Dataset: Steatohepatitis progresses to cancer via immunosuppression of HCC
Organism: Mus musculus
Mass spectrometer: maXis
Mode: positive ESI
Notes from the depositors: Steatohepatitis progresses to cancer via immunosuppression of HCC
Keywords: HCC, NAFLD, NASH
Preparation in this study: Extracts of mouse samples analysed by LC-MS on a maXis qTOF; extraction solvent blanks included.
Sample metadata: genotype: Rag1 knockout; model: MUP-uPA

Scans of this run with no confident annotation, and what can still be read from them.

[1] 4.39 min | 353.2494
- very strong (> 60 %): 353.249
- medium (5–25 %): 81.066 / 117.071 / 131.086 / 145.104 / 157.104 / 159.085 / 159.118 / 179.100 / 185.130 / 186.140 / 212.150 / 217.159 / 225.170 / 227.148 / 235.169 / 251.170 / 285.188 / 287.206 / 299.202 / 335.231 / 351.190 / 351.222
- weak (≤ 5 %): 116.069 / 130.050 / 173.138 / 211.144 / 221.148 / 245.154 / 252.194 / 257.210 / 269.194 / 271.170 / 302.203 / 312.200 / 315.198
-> Mass differences fit C5H8 to 285.188. Fragments: 235.169 C15H23O2+, 157.104 C12H13+, 131.086 C10H11+. Best ion formula, uncertain: C24H33O2+.

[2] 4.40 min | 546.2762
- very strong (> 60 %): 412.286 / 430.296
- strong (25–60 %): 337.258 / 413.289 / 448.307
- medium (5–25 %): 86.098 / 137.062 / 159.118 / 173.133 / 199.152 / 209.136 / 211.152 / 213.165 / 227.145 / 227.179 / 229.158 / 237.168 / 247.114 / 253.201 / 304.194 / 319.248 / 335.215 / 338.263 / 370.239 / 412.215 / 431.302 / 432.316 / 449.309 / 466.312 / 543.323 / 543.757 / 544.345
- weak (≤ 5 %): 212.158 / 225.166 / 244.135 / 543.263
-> Fragment formulas: 448.307 C26H42NO5+, 412.286 C23H42NO3S+, 199.152 C12H23S+. Tentatively CC(CCC(=O)NCC(=O)O)C1CCC2C3C(O)CC4CC(OS(=O)(=O)O)CCC4(C)C3CC(O)C12C or a related isomer (C26H43NO9S, [M+H]+). Class: Steroids and steroid derivatives.
Candidates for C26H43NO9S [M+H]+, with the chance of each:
CC(CCC(=O)NCC(=O)O)C1CCC2C3C(O)CC4CC(OS(=O)(=O)O)CCC4(C)C3CC(O)C12C: 0.17
CC(CCC(=O)NCC(=O)O)C1CCC2C3C(OS(=O)(=O)O)CC4CC(O)CCC4(C)C3CC(O)C12C: 0.09
something else: 0.74

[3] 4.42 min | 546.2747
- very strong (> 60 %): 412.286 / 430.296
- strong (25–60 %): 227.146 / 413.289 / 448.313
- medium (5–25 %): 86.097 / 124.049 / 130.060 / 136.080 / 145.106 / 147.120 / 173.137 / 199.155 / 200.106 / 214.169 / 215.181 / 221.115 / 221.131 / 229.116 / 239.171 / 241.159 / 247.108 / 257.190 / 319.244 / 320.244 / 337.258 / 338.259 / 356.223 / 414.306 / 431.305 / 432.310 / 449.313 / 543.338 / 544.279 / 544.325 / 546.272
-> Best ion formula, uncertain: C26H44NO9S+. Class: Steroids and steroid derivatives.
Candidates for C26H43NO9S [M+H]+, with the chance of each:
CC(CCC(=O)NCC(=O)O)C1CCC2C3C(OS(=O)(=O)O)CC4CC(O)CCC4(C)C3CC(O)C12C: 0.10
CC(CCC(=O)NCC(=O)O)C1CCC2C3C(O)CC4CC(OS(=O)(=O)O)CCC4(C)C3CC(O)C12C: 0.09
something else: 0.81

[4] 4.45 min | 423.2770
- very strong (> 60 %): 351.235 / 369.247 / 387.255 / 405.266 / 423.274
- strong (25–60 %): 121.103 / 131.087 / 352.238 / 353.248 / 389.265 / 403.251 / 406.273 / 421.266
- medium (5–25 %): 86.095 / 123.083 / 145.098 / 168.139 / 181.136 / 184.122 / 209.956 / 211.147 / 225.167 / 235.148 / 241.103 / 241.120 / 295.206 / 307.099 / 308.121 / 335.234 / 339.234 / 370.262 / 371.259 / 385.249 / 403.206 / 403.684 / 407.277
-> Mass differences fit H2O to 405.266, 2 H2O to 387.255. Formula candidates: C25H35N4O2+, score 0.59. The first would be C25H34N4O2 as [M+H]+. If C25H35N4O2+: fragment formulas: 405.266 C25H33N4O+, 387.255 C25H31N4+, 211.147 C11H19N2O2+, 131.087 C10H11+, 121.103 C9H13+, 86.095 C5H12N+.

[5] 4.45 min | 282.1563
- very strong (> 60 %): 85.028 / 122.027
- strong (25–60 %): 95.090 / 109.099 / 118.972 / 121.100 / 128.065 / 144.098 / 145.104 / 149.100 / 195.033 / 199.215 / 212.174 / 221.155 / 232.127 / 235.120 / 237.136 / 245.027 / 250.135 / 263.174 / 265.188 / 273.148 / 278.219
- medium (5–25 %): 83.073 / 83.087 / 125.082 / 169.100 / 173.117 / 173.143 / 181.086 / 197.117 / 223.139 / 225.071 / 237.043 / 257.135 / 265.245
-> Mass differences fit CH3NO to 237.136. Low-mass fragments fit 83.087 C6H11+. Formula candidates: C15H24NO2S+, score 0.09.

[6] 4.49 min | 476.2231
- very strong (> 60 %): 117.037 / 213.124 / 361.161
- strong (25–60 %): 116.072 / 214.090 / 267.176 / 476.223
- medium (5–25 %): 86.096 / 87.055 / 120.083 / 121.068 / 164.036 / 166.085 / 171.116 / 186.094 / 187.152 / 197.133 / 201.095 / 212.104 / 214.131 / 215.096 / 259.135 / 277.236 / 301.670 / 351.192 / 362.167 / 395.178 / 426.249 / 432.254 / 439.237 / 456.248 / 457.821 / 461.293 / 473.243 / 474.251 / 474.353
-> Low-mass fragments fit 116.072 C5H10NO2+, 87.055 C3H7N2O+, 86.096 C5H12N+.

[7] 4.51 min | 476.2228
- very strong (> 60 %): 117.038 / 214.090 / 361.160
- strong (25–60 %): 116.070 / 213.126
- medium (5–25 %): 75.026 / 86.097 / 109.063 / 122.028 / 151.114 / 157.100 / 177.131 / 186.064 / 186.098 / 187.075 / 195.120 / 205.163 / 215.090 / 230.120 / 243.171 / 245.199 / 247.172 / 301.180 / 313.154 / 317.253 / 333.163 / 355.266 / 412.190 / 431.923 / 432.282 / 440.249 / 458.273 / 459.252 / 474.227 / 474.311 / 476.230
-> Low-mass fragments fit 116.070 C5H10NO2+, 86.097 C5H12N+.

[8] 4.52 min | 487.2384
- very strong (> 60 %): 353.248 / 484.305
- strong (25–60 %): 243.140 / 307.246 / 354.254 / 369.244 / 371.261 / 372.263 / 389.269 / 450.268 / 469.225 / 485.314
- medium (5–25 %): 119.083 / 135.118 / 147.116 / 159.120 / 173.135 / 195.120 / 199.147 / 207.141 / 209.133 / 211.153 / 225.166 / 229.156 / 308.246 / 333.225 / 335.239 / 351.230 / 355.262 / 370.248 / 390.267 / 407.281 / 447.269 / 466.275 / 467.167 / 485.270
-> Mass differences fit H2O to 469.225, SO3 to 407.281. Assigned ions: 469.225 C24H37O7S+, 389.269 C24H37O4+, 371.261 C21H39O3S+, 369.244 C21H37O3S+. Best ion formula, uncertain: C24H39O8S+.

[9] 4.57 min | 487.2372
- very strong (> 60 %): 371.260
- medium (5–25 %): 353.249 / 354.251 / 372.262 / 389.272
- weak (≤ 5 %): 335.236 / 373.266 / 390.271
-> Fragment formulas: 389.272 C24H37O4+, 371.260 C21H39O3S+, 353.249 C21H37O2S+. C24H39O8S+; most likely C24H38O8S as [M+H]+. No structure assigned. Class: Steroids and steroid derivatives.
Candidates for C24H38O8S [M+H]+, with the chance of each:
CC(CCC(=O)O)C1CCC2C3C(OS(=O)(=O)O)CC4CC(=O)CCC4(C)C3CC(O)C12C: 0.32
CC(CCC(=O)O)C1CCC2C3C(O)CC4CC(=O)CCC4(C)C3CC(OS(=O)(=O)O)C12C (in silico): 0.04
CC(CCC(=O)O)C1CCC2C3C(O)C=C4CC(OS(=O)(=O)O)CCC4(C)C3CC(O)C12C (in silico): 0.03
something else: 0.61

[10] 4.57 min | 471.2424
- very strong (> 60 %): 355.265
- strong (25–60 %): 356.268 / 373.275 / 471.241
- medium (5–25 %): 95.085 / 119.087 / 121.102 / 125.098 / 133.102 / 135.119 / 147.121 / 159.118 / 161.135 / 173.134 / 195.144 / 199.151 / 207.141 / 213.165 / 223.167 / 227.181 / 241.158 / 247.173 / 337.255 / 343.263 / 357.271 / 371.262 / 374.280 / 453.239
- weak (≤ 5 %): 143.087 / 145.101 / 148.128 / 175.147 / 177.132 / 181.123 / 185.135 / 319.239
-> Best ion formula, uncertain: C24H39O7S+. Class: Steroids and steroid derivatives.

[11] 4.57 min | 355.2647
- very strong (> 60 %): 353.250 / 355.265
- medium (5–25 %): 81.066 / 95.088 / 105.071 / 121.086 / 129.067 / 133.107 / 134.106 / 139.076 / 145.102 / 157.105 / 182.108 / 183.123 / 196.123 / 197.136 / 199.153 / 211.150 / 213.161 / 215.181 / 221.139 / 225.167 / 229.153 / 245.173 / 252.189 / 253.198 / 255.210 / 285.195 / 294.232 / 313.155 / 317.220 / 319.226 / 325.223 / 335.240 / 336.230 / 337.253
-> Mass differences fit H2O to 337.253. Fragments: 215.181 C16H23+, 197.136 C15H17+, 105.071 C8H9+. Best ion formula, uncertain: C24H35O2+.

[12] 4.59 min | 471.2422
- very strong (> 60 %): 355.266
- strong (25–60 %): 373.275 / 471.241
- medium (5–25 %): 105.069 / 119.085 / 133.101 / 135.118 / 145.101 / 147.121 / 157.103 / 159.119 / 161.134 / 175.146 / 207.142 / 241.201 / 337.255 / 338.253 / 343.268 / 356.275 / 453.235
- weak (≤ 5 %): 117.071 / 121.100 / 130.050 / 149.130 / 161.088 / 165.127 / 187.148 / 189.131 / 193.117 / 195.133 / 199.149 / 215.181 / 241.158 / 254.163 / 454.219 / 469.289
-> Main product ions: 373.275 C24H37O3+, 355.266 C21H39O2S+, 337.255 C21H37OS+, 133.101 C10H13+. Best ion formula, uncertain: C24H39O7S+. Class: Steroids and steroid derivatives.

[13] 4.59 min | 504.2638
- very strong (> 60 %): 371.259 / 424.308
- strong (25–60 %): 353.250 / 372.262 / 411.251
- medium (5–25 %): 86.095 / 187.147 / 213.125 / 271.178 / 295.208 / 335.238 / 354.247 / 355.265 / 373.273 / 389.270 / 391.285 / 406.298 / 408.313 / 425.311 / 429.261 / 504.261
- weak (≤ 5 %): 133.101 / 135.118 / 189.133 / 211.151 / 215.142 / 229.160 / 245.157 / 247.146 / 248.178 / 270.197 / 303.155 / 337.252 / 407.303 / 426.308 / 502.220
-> Mass differences fit SO3 to 424.308. Best ion formula, uncertain: C24H42NO8S+. This scan alone may not settle the call.

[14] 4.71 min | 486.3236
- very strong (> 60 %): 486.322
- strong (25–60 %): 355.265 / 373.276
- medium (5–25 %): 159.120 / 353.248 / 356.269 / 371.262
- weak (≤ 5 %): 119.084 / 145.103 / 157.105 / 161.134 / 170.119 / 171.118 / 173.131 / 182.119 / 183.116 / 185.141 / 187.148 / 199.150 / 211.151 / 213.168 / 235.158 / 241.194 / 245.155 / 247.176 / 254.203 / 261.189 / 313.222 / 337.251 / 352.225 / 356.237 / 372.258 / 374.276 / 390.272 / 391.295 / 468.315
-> Fragments: 373.276 C24H37O3+, 355.265 C24H35O2+. Best ion formula, uncertain: C29H44NO5+.

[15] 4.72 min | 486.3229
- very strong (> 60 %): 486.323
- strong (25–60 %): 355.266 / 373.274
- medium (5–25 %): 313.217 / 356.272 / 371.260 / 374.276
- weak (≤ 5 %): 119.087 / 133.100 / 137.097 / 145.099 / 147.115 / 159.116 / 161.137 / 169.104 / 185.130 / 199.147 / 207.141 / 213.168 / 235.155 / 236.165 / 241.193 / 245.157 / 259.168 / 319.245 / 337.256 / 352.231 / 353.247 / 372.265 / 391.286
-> Fragment formulas: 373.274 C24H37O3+, 355.266 C24H35O2+. Best ion formula, uncertain: C29H44NO5+.

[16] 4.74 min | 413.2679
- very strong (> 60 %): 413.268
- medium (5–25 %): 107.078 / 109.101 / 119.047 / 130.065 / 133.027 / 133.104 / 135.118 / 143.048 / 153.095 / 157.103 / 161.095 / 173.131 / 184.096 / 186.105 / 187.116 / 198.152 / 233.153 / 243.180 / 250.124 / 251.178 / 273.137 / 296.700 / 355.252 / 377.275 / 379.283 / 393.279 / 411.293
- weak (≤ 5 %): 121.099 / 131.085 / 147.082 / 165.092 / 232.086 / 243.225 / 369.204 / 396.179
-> Best ion formula, uncertain: C24H38NaO4+. This scan alone may not settle the call.
Candidates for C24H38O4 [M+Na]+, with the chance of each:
3a,7k-chenodeoxy-cholic-acid, CC(CCC(=O)O)C1CCC2C3C(=O)CC4CC(O)CCC4(C)C3CCC12C: 0.08
Apocholic acid, CC(CCC(=O)O)C1CCC2=C3CCC4CC(O)CCC4(C)C3CC(O)C21C: 0.04
something else: 0.88
